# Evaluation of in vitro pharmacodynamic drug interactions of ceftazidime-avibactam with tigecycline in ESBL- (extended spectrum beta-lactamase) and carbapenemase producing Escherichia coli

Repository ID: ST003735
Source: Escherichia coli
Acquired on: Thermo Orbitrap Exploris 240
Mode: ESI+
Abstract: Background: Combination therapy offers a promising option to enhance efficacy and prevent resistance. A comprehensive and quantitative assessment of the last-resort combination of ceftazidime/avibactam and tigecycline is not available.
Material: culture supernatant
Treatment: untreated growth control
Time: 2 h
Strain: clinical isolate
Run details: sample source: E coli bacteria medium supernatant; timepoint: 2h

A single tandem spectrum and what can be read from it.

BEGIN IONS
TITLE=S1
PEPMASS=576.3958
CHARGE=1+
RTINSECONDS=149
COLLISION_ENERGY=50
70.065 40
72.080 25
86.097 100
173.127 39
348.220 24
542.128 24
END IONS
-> Low-mass fragments fit 86.097 C5H12N+, 72.080 C4H10N+, 70.065 C4H8N+. No confident formula. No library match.
